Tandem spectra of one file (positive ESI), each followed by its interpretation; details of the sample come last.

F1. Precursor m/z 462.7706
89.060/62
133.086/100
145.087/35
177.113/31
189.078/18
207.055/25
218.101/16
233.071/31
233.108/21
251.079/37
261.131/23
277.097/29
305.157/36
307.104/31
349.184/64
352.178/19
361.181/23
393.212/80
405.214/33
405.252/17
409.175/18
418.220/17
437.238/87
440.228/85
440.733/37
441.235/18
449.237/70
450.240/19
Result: By mass alone: 145.087 C7H13O3+, 89.060 C4H9O2+. Commonly read as 89.060 (polyethylene glycol unit), though other structures fit. RT = 220 s

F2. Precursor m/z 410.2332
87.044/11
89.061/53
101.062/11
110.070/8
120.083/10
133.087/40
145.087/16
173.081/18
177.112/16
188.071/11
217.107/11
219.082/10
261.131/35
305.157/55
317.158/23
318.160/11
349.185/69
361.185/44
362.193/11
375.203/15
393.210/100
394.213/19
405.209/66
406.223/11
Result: By mass alone: 89.061 C4H9O2+, 87.044 C4H7O2+. Commonly read as 89.061 (polyethylene glycol unit), though other structures fit. RT = 213 s

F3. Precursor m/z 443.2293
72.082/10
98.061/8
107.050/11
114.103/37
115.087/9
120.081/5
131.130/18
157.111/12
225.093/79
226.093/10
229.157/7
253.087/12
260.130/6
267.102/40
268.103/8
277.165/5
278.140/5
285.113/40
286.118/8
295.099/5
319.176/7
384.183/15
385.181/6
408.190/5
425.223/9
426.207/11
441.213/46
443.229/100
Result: Likely formula C23H30N4O5 ([M+H]+, ion C23H31N4O5+). RT = 204 s.
Assigned peaks: 72.082 = C4H10N+; 98.061 = C5H8NO+; 107.050 = C7H7O+; 114.103 = C5H12N3+; 115.087 = C5H11N2O+; 120.081 = C8H10N+; 131.130 = C5H15N4+; 225.093 = C15H13O2+; 229.157 = C11H21N2O3+; 253.087 = C16H13O3+; 260.130 = C15H18NO3+; 267.102 = C17H15O3+; 278.140 = C15H20NO4+; 285.113 = C17H17O4+; 295.099 = C18H15O4+; 319.176 = C16H23N4O3+; 384.183 = C22H26NO5+; 425.223 = C23H29N4O4+; 426.207 = C23H28N3O5+; 443.229 = C23H31N4O5+ precursor

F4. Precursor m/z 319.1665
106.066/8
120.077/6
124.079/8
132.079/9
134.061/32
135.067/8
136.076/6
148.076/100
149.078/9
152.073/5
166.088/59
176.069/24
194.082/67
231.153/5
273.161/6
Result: Likely formula C17H22N2O4 ([M+H]+, ion C17H23N2O4+). RT = 228 s.
Assigned peaks: 106.066 = C7H8N+; 134.061 = C8H8NO+; 136.076 = C8H10NO+; 148.076 = C9H10NO+; 166.088 = C9H12NO2+; 194.082 = C10H12NO3+; 273.161 = C16H21N2O2+

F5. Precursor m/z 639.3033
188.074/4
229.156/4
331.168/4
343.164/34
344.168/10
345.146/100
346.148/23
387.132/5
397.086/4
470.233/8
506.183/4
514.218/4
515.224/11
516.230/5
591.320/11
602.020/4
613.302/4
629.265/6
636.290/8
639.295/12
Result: Likely formula C33H42N4O9 ([M+H]+, ion C33H43N4O9+). Likely class: Tetrapyrroles and derivatives. A better scan would help confirm this. RT = 248 s.
Assigned peaks: 331.168 = C18H23N2O4+; 345.146 = C18H21N2O5+; 387.132 = C18H19N4O6+; 506.183 = C28H28NO8+; 514.218 = C26H32N3O8+

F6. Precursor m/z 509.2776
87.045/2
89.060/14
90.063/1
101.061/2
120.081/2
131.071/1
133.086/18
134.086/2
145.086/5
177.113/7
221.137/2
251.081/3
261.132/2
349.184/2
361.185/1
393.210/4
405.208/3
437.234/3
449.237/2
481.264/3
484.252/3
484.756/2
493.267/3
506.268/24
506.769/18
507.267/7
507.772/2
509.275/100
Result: By mass alone: 120.081 C8H10N+, 101.061 C5H9O2+, 89.060 C4H9O2+, 87.045 C4H7O2+. Commonly read as 89.060 (polyethylene glycol unit), though other structures fit. RT = 226 s

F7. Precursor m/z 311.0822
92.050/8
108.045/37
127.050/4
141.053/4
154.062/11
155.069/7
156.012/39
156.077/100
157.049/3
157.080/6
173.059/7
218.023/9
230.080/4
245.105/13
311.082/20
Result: Likely Sulfadimethoxine, COc1cc(NS(=O)(=O)c2ccc(N)cc2)nc(OC)n1 (C12H14N4O4S, [M+H]+). RT = 230 s.
Chance of each structure for C12H14N4O4S [M+H]+: Sulfadimethoxine, COc1cc(NS(=O)(=O)c2ccc(N)cc2)nc(OC)n1 (0.79); sulphamoprine, COc1cc(OC)nc(NS(=O)(=O)c2ccc(N)cc2)n1 (0.09); Sulfadoxine, COc1ncnc(NS(=O)(=O)c2ccc(N)cc2)c1OC (0.05); none of these (0.07)
Assigned peaks: 92.050 = C6H6N+ (piece *c1ccc(N)cc1); 108.045 = C6H6NO+; 154.062 = C6H8N3O2+ (piece *Nc1cc(OC)nc(OC)n1); 156.012 = C6H6NO2S+ (piece *S(=O)(=O)c1ccc(N)cc1); 156.077 = C6H10N3O2+ (piece *Nc1cc(OC)nc(OC)n1); 218.023 = C6H8N3O4S+ (piece *S(=O)(=O)Nc1cc(OC)nc(OC)n1); 245.105 = C12H13N4O2+; 311.082 = C12H15N4O4S+ precursor

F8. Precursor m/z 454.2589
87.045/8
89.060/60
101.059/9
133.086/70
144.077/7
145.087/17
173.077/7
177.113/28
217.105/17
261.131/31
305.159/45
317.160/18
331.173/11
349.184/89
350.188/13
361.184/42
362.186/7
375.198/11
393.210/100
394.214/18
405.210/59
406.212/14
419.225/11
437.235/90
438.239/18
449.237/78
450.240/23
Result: By mass alone: 89.060 C4H9O2+, 87.045 C4H7O2+. Commonly read as 89.060 (polyethylene glycol unit), though other structures fit. RT = 218 s

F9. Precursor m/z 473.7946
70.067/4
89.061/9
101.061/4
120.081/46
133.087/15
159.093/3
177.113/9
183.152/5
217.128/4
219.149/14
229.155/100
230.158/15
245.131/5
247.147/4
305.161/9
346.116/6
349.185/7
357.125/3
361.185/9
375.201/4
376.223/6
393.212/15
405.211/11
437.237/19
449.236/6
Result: By mass alone: 120.081 C8H10N+, 89.061 C4H9O2+. Commonly read as 120.081 (phenylalanine immonium), though other structures fit. RT = 224 s

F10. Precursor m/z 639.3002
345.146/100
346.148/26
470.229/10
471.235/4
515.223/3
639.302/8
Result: Likely formula C33H42N4O9 ([M+H]+, ion C33H43N4O9+). Likely class: Tetrapyrroles and derivatives. RT = 247 s.
Assigned peaks: 345.146 = C18H21N2O5+; 470.229 = C25H32N3O6+; 639.302 = C33H43N4O9+ precursor

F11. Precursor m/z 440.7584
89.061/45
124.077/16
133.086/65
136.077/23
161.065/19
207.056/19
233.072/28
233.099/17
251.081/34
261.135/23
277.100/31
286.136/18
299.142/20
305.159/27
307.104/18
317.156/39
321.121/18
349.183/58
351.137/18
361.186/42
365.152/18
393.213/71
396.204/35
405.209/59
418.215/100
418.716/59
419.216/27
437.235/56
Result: By mass alone: 136.077 C8H10NO+, 124.077 C7H10NO+, 89.061 C4H9O2+. Commonly read as 136.077 (tyrosine immonium), 89.061 (polyethylene glycol unit), though other structures fit. RT = 217 s

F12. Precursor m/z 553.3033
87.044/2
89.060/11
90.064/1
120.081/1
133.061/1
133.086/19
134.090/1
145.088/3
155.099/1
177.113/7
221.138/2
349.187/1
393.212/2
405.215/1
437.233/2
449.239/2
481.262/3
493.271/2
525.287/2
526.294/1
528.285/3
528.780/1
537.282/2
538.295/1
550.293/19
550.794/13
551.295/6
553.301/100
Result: By mass alone: 89.060 C4H9O2+, 87.044 C4H7O2+. Commonly read as 89.060 (polyethylene glycol unit), though other structures fit. RT = 231 s

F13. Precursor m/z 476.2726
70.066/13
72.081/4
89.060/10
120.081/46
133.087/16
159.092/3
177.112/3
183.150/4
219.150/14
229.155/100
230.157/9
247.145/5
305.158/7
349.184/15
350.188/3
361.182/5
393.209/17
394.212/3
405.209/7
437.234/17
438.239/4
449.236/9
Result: Ion formula probably C20H38N5O8+. This spectrum alone may not be enough to confirm it. RT = 223 s.
Assigned peaks: 70.066 = C4H8N+; 89.060 = C4H9O2+; 120.081 = C8H10N+; 133.087 = C6H13O3+; 219.150 = C13H19N2O+; 229.155 = C11H21N2O3+; 247.145 = C14H19N2O2+

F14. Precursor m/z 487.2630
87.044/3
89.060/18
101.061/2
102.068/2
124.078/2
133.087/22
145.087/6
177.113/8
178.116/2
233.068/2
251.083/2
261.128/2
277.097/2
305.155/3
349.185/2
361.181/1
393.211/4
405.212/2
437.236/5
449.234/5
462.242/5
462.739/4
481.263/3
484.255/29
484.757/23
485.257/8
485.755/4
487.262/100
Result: By mass alone: 89.060 C4H9O2+, 87.044 C4H7O2+. Commonly read as 89.060 (polyethylene glycol unit), though other structures fit. RT = 223 s

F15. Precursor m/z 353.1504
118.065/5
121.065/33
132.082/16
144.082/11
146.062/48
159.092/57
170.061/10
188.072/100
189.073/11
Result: Tentative formulas, best first: C12H25N4O6S+ (100% of fragment height). By mass alone: 144.082 C10H10N+, 132.082 C9H10N+. RT = 251 s

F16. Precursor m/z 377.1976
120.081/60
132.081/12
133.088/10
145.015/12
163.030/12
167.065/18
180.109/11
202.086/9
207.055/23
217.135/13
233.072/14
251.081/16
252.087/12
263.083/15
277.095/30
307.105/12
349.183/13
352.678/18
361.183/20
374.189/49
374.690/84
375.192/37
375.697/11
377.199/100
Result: By mass alone: 145.015 C5H5O5+, 132.081 C9H10N+, 120.081 C8H10N+. Commonly read as 120.081 (phenylalanine immonium), though other structures fit. RT = 205 s

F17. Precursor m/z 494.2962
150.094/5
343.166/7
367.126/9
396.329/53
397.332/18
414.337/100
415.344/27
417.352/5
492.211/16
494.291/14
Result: Likely formula C27H43NO5S ([M+H]+, ion C27H44NO5S+). RT = 254 s.
Assigned peaks: 150.094 = C6H16NOS+; 396.329 = C27H42NO+; 414.337 = C27H44NO2+; 494.291 = C27H44NO5S+ precursor

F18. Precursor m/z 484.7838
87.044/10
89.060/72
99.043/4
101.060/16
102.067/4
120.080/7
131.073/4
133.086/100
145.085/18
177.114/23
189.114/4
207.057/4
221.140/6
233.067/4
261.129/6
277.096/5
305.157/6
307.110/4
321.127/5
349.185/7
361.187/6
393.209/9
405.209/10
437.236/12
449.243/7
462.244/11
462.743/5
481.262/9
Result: By mass alone: 89.060 C4H9O2+, 87.044 C4H7O2+. Commonly read as 89.060 (polyethylene glycol unit), though other structures fit. RT = 224 s

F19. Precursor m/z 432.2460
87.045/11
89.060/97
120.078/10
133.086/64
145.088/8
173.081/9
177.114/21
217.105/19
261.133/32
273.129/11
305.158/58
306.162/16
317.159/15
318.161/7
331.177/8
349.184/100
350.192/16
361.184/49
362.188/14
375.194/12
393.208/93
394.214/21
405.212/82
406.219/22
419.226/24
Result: By mass alone: 89.060 C4H9O2+, 87.045 C4H7O2+. Commonly read as 89.060 (polyethylene glycol unit), though other structures fit. RT = 217 s

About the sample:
Source: Homo sapiens
Instrument: impact
Treatment: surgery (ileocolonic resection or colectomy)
Clinical group: ulcerative colitis
Material: feces
Study: SEED Grants - IBD Fecal
